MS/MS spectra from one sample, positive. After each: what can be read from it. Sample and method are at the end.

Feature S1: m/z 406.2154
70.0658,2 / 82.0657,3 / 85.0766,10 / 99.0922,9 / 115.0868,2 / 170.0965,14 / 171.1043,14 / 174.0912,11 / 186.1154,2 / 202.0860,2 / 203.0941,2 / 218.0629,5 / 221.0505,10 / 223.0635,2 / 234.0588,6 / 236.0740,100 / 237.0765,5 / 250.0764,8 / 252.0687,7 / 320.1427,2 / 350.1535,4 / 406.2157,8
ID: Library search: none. Tentative formulas, best first: C21H32N3O3S+ (score 0.12, explains 96%). By mass alone: 99.0922 C5H11N2+, 85.0766 C4H9N2+. Eluted at 28.7 min.

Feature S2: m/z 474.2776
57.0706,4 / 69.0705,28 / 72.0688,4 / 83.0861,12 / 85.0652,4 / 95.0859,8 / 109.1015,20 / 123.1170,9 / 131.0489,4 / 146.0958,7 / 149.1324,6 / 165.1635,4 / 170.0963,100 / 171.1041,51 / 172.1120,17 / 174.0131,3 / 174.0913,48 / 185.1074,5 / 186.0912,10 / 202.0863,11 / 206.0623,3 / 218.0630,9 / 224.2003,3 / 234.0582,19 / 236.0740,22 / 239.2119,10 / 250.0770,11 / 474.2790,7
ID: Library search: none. No confident formula. By mass alone: 83.0861 C6H11+, 69.0705 C5H9+. Eluted at 28.9 min.

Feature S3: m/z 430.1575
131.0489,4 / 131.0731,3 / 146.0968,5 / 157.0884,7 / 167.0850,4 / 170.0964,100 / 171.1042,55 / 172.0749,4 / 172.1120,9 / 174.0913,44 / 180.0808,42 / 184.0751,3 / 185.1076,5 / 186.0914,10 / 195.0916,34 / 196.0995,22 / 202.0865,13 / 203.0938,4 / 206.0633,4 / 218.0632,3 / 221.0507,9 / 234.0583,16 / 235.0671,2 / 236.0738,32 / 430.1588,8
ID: Tentatively CN(C)c1cccc2c(S(=O)(=O)NN=C(c3ccccc3)c3ccccc3)cccc12 or a related isomer (C25H23N3O2S, [M+H]+). Estimated probability 0.51. Eluted at 29.1 min.
Possible structures for C25H23N3O2S [M+H]+ (probability): CN(C)c1cccc2c(S(=O)(=O)NN=C(c3ccccc3)c3ccccc3)cccc12 26%; not listed 74%
Peak formulas, by exact mass: 131.0489 = C9H7O+; 146.0968 = C10H12N+; 172.1120 = C12H14N+; 185.1076 = C12H13N2+; 186.0914 = C12H12NO+; 195.0916 = C13H11N2+; 202.0865 = C12H12NO2+; 206.0633 = C11H12NOS+; 430.1588 = precursor

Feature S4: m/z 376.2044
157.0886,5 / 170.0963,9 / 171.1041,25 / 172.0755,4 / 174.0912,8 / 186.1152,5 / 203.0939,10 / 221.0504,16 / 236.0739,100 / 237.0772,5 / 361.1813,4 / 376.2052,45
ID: C20H30N3O2S+; most likely C20H29N3O2S as [M+H]+. No structure assigned. Estimated probability 0.84. Eluted at 30.0 min.
Possible structures for C20H29N3O2S [M+H]+ (probability): CCCCCCCC=NNS(=O)(=O)c1cccc2c(N(C)C)cccc12 (in silico) 12%; CCCCCCC(C)=NNS(=O)(=O)c1cccc2c(N(C)C)cccc12 (in silico) 3%; not listed 85%

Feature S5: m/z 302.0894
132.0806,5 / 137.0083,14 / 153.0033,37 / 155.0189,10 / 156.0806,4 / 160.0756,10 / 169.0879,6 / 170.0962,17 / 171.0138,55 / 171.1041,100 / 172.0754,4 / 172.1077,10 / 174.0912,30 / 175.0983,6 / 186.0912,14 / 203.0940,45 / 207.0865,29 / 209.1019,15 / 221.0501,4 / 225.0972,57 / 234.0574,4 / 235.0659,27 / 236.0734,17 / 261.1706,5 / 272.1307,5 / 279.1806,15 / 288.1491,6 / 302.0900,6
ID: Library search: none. Tentative formulas, best first: C13H20NO3S2+ (score 0.13, explains 90%). Eluted at 30.8 min.

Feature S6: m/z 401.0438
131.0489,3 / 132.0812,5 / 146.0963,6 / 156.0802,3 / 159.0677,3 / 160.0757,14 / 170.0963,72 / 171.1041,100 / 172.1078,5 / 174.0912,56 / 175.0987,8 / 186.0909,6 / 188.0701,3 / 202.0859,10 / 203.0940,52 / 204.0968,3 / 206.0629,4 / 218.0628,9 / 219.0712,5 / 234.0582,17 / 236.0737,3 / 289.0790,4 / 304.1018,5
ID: C19H17N2O2S3+; most likely C19H16N2O2S3 as [M+H]+. No structure assigned. Estimated probability 0.88. Eluted at 30.8 min.
Peak formulas, by exact mass: 132.0812 = C9H10N+; 146.0963 = C10H12N+; 160.0757 = C10H10NO+; 186.0909 = C12H12NO+; 202.0859 = C12H12NO2+; 234.0582 = C12H12NO2S+; 289.0790 = C18H13N2S+

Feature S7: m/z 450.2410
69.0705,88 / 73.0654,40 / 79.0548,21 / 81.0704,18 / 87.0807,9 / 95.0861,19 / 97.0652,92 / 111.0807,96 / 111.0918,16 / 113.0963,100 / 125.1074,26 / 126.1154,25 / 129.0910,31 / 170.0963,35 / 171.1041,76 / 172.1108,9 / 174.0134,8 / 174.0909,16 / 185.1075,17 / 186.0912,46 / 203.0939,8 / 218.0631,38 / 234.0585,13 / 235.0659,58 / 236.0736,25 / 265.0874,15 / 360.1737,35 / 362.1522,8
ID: C23H36N3O4S+; most likely C23H35N3O4S as [M+H]+. No structure assigned. Estimated probability 0.90. Eluted at 30.9 min.
Peak formulas, by exact mass: 69.0705 = C5H9+; 73.0654 = C4H9O+; 79.0548 = C6H7+; 81.0704 = C6H9+; 87.0807 = C5H11O+; 95.0861 = C7H11+; 97.0652 = C6H9O+; 111.0807 = C7H11O+; 111.0918 = C6H11N2+; 113.0963 = C7H13O+; 125.1074 = C7H13N2+; 129.0910 = C7H13O2+; 185.1075 = C12H13N2+; 186.0912 = C12H12NO+; 234.0585 = C12H12NO2S+; 360.1737 = C19H26N3O2S+ (loss of C4H10O2); 362.1522 = C18H24N3O3S+ (loss of C5H12O)

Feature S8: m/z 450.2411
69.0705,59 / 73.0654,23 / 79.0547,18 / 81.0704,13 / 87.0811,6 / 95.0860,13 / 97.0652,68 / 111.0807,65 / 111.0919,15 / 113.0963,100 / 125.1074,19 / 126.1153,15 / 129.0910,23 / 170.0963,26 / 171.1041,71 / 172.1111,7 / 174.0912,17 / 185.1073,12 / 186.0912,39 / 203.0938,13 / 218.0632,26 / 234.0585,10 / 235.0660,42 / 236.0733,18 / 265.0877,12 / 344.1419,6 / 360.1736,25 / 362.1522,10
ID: C23H36N3O4S+; most likely C23H35N3O4S as [M+H]+. No structure assigned. Estimated probability 0.90. Eluted at 31.7 min.
Peak formulas, by exact mass: 69.0705 = C5H9+; 73.0654 = C4H9O+; 79.0547 = C6H7+; 81.0704 = C6H9+; 87.0811 = C5H11O+; 95.0860 = C7H11+; 97.0652 = C6H9O+; 111.0807 = C7H11O+; 111.0919 = C6H11N2+; 113.0963 = C7H13O+; 125.1074 = C7H13N2+; 129.0910 = C7H13O2+; 172.1111 = C12H14N+; 185.1073 = C12H13N2+; 186.0912 = C12H12NO+; 234.0585 = C12H12NO2S+; 265.0877 = C14H17O3S+; 360.1736 = C19H26N3O2S+ (loss of C4H10O2); 362.1522 = C18H24N3O3S+ (loss of C5H12O)

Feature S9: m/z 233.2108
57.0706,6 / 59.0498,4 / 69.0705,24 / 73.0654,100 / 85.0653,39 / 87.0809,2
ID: C13H29O3+; most likely C13H28O3 as [M+H]+. No structure assigned. Estimated probability 0.74. Eluted at 31.7 min.
Peak formulas, by exact mass: 57.0706 = C4H9+; 69.0705 = C5H9+; 73.0654 = C4H9O+; 85.0653 = C5H9O+

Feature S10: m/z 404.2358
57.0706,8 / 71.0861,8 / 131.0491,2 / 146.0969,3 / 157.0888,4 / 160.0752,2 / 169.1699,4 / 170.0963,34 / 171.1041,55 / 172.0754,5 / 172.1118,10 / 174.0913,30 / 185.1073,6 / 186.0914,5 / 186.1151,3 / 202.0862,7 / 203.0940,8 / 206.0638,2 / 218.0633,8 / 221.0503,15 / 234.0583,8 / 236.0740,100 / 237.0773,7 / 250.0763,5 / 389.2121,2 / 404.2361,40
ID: C22H34N3O2S+; most likely C22H33N3O2S as [M+H]+. No structure assigned. Estimated probability 0.78. Eluted at 32.6 min.
Possible structures for C22H33N3O2S [M+H]+ (probability): CCCCCCCCCC=NNS(=O)(=O)c1cccc2c(N(C)C)cccc12 (in silico) 16%; not listed 84%
Peak formulas, by exact mass: 57.0706 = C4H9+; 71.0861 = C5H11+; 172.0754 = C11H10NO+; 172.1118 = C12H14N+; 185.1073 = C12H13N2+; 186.0914 = C12H12NO+; 202.0862 = C12H12NO2+; 218.0633 = C12H12NOS+; 234.0583 = C12H12NO2S+; 404.2361 = precursor

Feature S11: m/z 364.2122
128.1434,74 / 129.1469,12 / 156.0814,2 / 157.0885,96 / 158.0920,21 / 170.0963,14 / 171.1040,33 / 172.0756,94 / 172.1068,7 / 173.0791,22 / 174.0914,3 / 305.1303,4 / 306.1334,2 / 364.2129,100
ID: Tentatively N,N-dibutyl-5-(dimethylamino)naphthalene-1-sulfonamide, CCCCN(CCCC)S(=O)(=O)c1cccc2c(N(C)C)cccc12 or a related isomer (C20H30N2O2S, [M+H]+). Likely class: Naphthalenes. The selected precursor is its M+1 isotope peak. Estimated probability 0.52. Eluted at 32.9 min.

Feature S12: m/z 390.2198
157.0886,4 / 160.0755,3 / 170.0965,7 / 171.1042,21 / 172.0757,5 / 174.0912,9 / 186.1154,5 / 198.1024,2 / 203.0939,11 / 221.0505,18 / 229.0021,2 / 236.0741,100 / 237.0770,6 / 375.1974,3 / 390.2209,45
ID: C21H32N3O2S+; most likely C21H31N3O2S as [M+H]+. No structure assigned. Estimated probability 0.80. Eluted at 32.9 min.
Possible structures for C21H31N3O2S [M+H]+ (probability): CCCCCCCCC=NNS(=O)(=O)c1cccc2c(N(C)C)cccc12 (in silico) 13%; not listed 87%
Peak formulas, by exact mass: 172.0757 = C11H10NO+; 390.2209 = precursor

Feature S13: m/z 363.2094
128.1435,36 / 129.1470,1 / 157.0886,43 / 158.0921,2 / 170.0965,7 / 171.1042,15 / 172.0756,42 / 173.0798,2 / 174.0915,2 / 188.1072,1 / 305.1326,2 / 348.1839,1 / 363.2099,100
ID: Tentatively N,N-dibutyl-5-(dimethylamino)naphthalene-1-sulfonamide, CCCCN(CCCC)S(=O)(=O)c1cccc2c(N(C)C)cccc12 or a related isomer (C20H30N2O2S, [M+H]+). Estimated probability 0.52. Eluted at 32.9 min.
Possible structures for C20H30N2O2S [M+H]+ (probability): N,N-dibutyl-5-(dimethylamino)naphthalene-1-sulfonamide, CCCCN(CCCC)S(=O)(=O)c1cccc2c(N(C)C)cccc12 19%; 5-(dimethylamino)-N-octylnaphthalene-1-sulfonamide, CCCCCCCCNS(=O)(=O)c1cccc2c(N(C)C)cccc12 8%; not listed 73%
Peak formulas, by exact mass: 128.1435 = C8H18N+; 172.0756 = C11H10NO+; 305.1326 = C16H21N2O2S+ (loss of C4H10); 363.2099 = precursor

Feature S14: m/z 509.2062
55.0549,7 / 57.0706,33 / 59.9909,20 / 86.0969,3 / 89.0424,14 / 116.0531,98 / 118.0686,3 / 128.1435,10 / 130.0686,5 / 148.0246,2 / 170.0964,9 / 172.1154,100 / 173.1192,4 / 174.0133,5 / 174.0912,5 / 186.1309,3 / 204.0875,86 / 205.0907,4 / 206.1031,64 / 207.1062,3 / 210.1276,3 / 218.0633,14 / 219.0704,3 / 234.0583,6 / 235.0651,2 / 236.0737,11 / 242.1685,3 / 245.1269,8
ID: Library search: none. No confident formula. By mass alone: 128.1435 C8H18N+, 57.0706 C4H9+, 55.0549 C4H7+. Eluted at 33.1 min.

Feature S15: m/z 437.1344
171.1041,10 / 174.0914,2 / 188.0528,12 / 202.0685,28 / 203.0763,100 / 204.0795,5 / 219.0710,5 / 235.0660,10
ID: C24H25N2O2S2+; most likely C24H24N2O2S2 as [M+H]+. No structure assigned. Estimated probability 0.78. Eluted at 33.5 min.
Possible structures for C24H24N2O2S2 [M+H]+ (probability): CN(C)c1cccc2c(SS(=O)(=O)c3cccc4c(N(C)C)cccc34)cccc12 (in silico) 15%; not listed 85%
Peak formulas, by exact mass: 188.0528 = C11H10NS+; 202.0685 = C12H12NS+

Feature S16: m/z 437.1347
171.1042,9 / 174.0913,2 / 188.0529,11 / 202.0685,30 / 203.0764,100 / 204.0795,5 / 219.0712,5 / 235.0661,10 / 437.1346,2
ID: C24H25N2O2S2+; most likely C24H24N2O2S2 as [M+H]+. No structure assigned. Estimated probability 0.78. Eluted at 34.0 min.
Possible structures for C24H24N2O2S2 [M+H]+ (probability): CN(C)c1cccc2c(SS(=O)(=O)c3cccc4c(N(C)C)cccc34)cccc12 (in silico) 15%; not listed 85%
Peak formulas, by exact mass: 188.0529 = C11H10NS+; 202.0685 = C12H12NS+; 437.1346 = precursor

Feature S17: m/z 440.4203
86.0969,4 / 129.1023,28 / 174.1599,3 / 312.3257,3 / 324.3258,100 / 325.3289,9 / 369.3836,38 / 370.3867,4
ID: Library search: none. Tentative formulas, best first: C26H54N3O2+ (score 0.61, explains 85%). If right, neutral C26H53N3O2, [M+H]+. Under C26H54N3O2+: fragments: 369.3836 C23H49N2O+, 324.3258 C21H42NO+, 129.1023 C6H13N2O+. Eluted at 34.4 min.

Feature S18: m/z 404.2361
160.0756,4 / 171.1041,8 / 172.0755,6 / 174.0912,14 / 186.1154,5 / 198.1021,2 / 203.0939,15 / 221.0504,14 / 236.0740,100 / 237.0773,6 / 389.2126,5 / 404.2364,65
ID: C22H34N3O2S+; most likely C22H33N3O2S as [M+H]+. No structure assigned. Estimated probability 0.81. Eluted at 34.7 min.
Possible structures for C22H33N3O2S [M+H]+ (probability): CCCCCCCCCC=NNS(=O)(=O)c1cccc2c(N(C)C)cccc12 (in silico) 16%; not listed 84%
Peak formulas, by exact mass: 172.0755 = C11H10NO+; 404.2364 = precursor

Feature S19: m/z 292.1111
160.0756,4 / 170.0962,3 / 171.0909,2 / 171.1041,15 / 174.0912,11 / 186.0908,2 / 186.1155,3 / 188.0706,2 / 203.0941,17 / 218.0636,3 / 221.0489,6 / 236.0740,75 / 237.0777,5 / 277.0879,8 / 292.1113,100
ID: [M+H]+ of C14H17N3O2S; best candidate, uncertain: CC=NNS(=O)(=O)c1cccc2c(N(C)C)cccc12. Estimated probability 0.56. Eluted at 35.2 min.
Possible structures for C14H17N3O2S [M+H]+ (probability): CC=NNS(=O)(=O)c1cccc2c(N(C)C)cccc12 56%; not listed 44%
Peak formulas, by exact mass: 160.0756 = C10H10NO+; 292.1113 = precursor

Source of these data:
Source given for the study: environmental samples
Sample: material: fracking fluid; method: carbonyl derivatization
Title: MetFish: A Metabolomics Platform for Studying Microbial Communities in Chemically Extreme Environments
